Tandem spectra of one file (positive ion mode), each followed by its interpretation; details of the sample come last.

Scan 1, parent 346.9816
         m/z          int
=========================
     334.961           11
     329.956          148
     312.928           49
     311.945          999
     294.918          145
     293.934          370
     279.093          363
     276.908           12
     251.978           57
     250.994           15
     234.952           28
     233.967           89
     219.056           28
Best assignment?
Reads as inorganic or metal-containing ion. (p = 0.80). RT = 1.4 min

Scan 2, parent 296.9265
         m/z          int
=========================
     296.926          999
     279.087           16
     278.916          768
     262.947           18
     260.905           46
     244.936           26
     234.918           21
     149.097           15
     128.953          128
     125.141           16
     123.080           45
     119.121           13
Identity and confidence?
Reads as inorganic or metal-containing ion. (p = 0.80). RT = 0.6 min

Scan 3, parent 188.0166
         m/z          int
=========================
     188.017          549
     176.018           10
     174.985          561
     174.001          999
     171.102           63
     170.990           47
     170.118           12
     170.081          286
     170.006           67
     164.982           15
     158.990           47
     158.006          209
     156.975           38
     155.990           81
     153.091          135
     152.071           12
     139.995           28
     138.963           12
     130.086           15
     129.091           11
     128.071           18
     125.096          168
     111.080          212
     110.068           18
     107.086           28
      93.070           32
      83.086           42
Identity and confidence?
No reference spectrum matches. No confident formula. Neutral losses: CH2O to 158.006. RT = 0.8 min

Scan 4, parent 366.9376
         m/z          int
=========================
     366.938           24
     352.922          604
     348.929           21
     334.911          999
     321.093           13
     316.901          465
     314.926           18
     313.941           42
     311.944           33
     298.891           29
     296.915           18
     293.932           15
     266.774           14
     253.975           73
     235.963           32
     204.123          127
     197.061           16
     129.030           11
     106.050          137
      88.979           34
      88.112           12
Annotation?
Reads as inorganic or metal-containing ion. (p = 0.80). RT = 0.7 min

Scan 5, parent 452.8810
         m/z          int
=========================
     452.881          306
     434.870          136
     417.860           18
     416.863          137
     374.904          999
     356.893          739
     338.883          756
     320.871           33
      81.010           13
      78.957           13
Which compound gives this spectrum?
Reads as inorganic or metal-containing ion. (p = 0.80). RT = 0.7 min

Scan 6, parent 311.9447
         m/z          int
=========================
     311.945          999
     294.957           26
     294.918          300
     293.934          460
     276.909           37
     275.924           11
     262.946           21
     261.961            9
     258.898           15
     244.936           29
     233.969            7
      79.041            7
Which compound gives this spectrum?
Reads as inorganic or metal-containing ion. (p = 0.80). RT = 0.7 min

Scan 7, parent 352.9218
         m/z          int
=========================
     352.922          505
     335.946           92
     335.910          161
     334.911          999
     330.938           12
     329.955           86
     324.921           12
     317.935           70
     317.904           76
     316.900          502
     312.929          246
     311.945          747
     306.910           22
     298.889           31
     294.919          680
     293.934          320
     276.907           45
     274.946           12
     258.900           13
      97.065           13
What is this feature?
Reads as inorganic or metal-containing ion. (p = 0.80). RT = 0.5 min

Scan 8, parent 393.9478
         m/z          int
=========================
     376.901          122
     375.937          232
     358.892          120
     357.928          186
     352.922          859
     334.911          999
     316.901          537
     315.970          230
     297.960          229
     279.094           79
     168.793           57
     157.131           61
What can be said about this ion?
Reads as inorganic or metal-containing ion. (p = 0.80). RT = 0.8 min

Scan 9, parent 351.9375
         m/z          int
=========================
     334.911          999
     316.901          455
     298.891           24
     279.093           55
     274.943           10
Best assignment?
Reads as inorganic or metal-containing ion. (p = 0.80). RT = 0.7 min

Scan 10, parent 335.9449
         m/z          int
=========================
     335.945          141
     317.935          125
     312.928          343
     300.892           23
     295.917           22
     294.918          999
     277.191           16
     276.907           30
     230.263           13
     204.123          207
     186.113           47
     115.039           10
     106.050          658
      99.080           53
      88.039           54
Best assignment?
Reads as inorganic or metal-containing ion. (p = 0.80). RT = 0.6 min

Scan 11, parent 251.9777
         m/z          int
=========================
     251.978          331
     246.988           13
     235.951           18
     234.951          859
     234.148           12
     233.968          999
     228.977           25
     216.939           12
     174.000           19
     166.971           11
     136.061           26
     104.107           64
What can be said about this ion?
Reads as inorganic or metal-containing ion. (p = 0.80). RT = 0.9 min

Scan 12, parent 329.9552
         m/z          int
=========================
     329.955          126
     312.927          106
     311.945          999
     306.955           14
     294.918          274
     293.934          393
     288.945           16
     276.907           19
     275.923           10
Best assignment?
Reads as inorganic or metal-containing ion. (p = 0.80). RT = 0.6 min

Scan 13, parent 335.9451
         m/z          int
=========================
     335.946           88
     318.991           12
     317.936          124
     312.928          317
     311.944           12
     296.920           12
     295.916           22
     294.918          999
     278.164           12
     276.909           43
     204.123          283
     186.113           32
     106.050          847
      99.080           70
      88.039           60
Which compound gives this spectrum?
Reads as inorganic or metal-containing ion. (p = 0.80). RT = 1.0 min

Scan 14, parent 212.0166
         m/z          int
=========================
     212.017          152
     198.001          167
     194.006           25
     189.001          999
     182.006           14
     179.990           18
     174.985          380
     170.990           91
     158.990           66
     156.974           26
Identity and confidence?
Reads as calcium adduct ion (CaC6H10N3OS+). (p = 0.66). RT = 0.7 min

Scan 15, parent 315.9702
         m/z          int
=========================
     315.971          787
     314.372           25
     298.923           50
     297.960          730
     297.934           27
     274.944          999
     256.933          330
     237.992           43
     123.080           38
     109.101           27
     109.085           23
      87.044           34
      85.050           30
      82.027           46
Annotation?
Reads as inorganic or metal-containing ion. (p = 0.80). RT = 0.7 min

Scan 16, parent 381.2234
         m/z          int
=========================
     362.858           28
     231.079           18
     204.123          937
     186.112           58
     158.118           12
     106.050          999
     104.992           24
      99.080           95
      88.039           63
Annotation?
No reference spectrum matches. Tentative formulas, best first: C16H33N2O8+ (86% of fragment height). Under C16H33N2O8+: assigned ions: 204.123 C9H18NO4+, 186.112 C9H16NO3+, 106.050 C3H8NO3+, 99.080 C6H11O+, 88.039 C3H6NO2+. RT = 0.7 min

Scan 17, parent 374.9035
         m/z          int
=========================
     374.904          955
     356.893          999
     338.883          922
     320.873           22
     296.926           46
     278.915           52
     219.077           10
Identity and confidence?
Reads as inorganic or metal-containing ion. (p = 0.80). RT = 0.6 min

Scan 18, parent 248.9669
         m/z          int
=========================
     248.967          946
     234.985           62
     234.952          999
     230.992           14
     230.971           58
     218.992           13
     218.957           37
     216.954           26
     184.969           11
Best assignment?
Reads as inorganic or metal-containing ion. (p = 0.80). RT = 0.7 min

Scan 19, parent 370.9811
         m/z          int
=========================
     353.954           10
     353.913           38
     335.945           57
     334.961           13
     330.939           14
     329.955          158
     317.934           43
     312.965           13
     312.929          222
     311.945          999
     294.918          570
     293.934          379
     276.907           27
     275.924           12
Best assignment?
Reads as inorganic or metal-containing ion. (p = 0.80). RT = 1.4 min

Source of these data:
Mass spectrometer: Q Exactive
Sample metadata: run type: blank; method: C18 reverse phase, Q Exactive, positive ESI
Title: Lab ETNP 2017 and 2018
